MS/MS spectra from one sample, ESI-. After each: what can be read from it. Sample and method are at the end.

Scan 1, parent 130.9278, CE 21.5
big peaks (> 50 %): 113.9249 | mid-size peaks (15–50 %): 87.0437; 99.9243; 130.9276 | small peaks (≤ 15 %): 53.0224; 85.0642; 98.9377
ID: Reads as inorganic or metal-containing ion. Confidence 0.80. tR 440 s.

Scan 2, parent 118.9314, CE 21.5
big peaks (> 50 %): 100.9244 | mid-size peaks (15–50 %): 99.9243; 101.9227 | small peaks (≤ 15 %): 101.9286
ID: Reads as inorganic or metal-containing ion. Confidence 0.80. The spectrum may be mixed. tR 441 s.

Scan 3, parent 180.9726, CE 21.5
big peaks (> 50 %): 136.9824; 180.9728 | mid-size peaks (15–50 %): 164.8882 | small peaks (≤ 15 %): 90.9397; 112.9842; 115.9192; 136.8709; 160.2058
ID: Reads as inorganic or metal-containing ion. Confidence 0.80. tR 441 s.

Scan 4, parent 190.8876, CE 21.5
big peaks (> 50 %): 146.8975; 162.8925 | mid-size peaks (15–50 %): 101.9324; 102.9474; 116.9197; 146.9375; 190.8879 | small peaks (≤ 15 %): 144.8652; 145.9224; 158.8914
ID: Reads as inorganic or metal-containing ion. Confidence 0.80. The spectrum may be mixed. tR 441 s.

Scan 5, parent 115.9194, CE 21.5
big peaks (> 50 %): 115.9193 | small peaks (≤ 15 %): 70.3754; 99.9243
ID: Reads as inorganic or metal-containing ion. A better scan would help confirm this. Confidence 0.78. tR 442 s.

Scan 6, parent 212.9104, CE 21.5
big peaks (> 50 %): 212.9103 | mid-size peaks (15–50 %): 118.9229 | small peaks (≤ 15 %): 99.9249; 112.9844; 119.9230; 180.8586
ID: Reads as inorganic or metal-containing ion. Confidence 0.80. tR 442 s.

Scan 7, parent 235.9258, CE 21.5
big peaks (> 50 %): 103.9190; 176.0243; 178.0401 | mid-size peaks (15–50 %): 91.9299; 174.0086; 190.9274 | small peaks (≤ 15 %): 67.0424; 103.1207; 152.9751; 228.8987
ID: Reads as inorganic or metal-containing ion. A better scan would help confirm this. Confidence 0.78. tR 442 s.

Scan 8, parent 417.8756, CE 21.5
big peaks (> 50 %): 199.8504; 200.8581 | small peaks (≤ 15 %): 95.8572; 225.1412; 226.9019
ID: Reads as inorganic or metal-containing ion. Confidence 0.65. tR 442 s.

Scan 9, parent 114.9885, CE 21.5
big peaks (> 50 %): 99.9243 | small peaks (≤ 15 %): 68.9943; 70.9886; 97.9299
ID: Reads as inorganic or metal-containing ion. A better scan would help confirm this. Confidence 0.78. The spectrum may be mixed. tR 442 s.

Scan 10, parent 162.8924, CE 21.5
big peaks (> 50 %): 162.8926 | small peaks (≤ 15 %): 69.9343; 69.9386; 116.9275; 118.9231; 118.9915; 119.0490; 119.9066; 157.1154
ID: Reads as inorganic or metal-containing ion. Confidence 0.80. The spectrum may be mixed. tR 443 s.

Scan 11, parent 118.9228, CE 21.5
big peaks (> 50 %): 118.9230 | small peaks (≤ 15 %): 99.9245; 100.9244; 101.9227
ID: Reads as inorganic or metal-containing ion. Confidence 0.80. tR 443 s.

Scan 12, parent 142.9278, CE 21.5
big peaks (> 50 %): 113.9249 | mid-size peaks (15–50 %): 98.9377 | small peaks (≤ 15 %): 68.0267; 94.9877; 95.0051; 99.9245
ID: Reads as inorganic or metal-containing ion. Confidence 0.80. tR 443 s.

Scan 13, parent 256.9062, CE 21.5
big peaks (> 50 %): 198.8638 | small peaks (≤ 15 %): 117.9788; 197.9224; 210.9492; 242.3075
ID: Reads as inorganic or metal-containing ion. Confidence 0.65. tR 443 s.

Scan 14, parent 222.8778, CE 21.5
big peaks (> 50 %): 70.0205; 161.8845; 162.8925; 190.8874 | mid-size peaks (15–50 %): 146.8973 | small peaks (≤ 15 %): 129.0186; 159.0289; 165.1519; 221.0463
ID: Reads as inorganic or metal-containing ion. Confidence 0.80. tR 443 s.

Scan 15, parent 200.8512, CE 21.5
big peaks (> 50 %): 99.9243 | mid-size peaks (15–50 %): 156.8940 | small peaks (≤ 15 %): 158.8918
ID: Reads as inorganic or metal-containing ion. A better scan would help confirm this. Confidence 0.78. The spectrum may be mixed. tR 444 s.

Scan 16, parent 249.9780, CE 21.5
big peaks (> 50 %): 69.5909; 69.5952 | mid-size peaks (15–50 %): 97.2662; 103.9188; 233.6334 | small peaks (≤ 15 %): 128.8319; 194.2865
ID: Reads as inorganic or metal-containing ion. A better scan would help confirm this. Confidence 0.78. tR 444 s.

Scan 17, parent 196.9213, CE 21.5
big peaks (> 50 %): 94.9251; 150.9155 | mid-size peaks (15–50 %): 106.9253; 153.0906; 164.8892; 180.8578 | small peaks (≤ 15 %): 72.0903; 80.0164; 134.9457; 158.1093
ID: Reads as inorganic or metal-containing ion. Confidence 0.80. tR 445 s.

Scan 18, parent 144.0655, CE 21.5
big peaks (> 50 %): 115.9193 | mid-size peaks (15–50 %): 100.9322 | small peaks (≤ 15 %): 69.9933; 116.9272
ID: Reads as inorganic or metal-containing ion. Confidence 0.80. tR 446 s.

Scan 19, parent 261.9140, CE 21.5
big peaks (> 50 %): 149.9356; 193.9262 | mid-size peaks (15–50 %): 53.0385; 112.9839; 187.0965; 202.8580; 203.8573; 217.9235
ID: Reads as inorganic or metal-containing ion. Confidence 0.80. tR 446 s.

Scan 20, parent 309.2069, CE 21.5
big peaks (> 50 %): 291.1969 [C18H27O3- (loss of H2O)]; 309.2073 [C18H29O4- (precursor)] | mid-size peaks (15–50 %): 265.2172 [C17H29O2- (loss of CO2)] | small peaks (≤ 15 %): 99.0069; 144.8776; 155.1067; 158.9742; 171.1017 [C9H15O3-]; 209.1172
ID: Tentative composition C18H29O4-. Confidence 0.80. tR 446 s.

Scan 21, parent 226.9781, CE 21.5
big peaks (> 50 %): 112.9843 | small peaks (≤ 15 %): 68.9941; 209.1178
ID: Reads as inorganic or metal-containing ion. A better scan would help confirm this. Confidence 0.78. tR 447 s.

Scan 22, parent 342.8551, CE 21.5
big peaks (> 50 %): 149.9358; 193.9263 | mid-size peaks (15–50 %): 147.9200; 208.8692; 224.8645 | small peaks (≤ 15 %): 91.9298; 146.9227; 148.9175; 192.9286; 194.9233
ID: Reads as inorganic or metal-containing ion. Confidence 0.80. tR 447 s.

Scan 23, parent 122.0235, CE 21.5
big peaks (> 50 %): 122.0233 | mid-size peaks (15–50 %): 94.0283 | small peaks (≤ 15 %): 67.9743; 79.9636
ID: Reads as inorganic or metal-containing ion. A better scan would help confirm this. Confidence 0.78. tR 447 s.

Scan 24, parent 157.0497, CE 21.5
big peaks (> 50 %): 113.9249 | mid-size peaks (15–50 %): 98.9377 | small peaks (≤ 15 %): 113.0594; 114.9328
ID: Reads as inorganic or metal-containing ion. Confidence 0.80. The spectrum may be mixed. tR 447 s.

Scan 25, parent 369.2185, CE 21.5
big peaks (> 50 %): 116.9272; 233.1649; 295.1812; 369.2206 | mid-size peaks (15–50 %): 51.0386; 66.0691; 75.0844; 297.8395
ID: Tentative composition C22H29N2O3-. A better scan would help confirm this. tR 448 s.

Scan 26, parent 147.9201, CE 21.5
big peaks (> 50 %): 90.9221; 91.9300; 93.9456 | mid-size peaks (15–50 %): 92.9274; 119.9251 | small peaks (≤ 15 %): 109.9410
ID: Reads as inorganic or metal-containing ion. Confidence 0.80. tR 448 s.

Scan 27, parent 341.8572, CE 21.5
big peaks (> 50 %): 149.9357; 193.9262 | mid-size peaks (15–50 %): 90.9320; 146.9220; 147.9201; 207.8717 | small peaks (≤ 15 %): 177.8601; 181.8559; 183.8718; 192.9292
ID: Reads as inorganic or metal-containing ion. Confidence 0.80. tR 449 s.

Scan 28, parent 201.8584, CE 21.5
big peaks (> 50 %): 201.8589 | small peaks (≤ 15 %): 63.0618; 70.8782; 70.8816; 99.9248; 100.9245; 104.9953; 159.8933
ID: Reads as inorganic or metal-containing ion. Confidence 0.80. tR 449 s.

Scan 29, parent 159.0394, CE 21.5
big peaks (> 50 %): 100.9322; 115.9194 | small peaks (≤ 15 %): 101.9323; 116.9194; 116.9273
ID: Reads as inorganic or metal-containing ion. Confidence 0.80. The spectrum may be mixed. tR 449 s.

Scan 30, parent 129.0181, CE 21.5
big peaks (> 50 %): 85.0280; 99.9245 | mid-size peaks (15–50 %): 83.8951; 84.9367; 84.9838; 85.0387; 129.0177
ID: Reads as inorganic or metal-containing ion. Confidence 0.80. The spectrum may be mixed. tR 450 s.

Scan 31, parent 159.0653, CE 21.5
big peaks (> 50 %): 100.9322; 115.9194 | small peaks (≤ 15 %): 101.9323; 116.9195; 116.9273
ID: Reads as inorganic or metal-containing ion. Confidence 0.80. The spectrum may be mixed. tR 450 s.

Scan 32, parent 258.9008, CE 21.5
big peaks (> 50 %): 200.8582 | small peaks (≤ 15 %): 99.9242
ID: Reads as inorganic or metal-containing ion. A better scan would help confirm this. Confidence 0.78. tR 451 s.

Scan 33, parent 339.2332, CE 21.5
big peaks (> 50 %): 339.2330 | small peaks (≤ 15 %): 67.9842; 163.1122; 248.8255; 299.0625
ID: Ion formula C23H31O2-; adduct and structure open. A better scan would help confirm this. tR 451 s.

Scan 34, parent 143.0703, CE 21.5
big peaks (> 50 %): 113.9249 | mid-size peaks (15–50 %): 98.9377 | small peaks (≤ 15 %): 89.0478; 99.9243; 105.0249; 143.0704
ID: Reads as inorganic or metal-containing ion. Confidence 0.80. The spectrum may be mixed. tR 452 s.

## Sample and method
Sample origin: Solanum lycopersicum
Instrument: Thermo Q Exactive Plus Orbitrap
Strain: Moneymaker
Treatment: hypoxia (48 h waterlogging)
Material: roots
Method: C30 reversed phase, negative mode
Extract: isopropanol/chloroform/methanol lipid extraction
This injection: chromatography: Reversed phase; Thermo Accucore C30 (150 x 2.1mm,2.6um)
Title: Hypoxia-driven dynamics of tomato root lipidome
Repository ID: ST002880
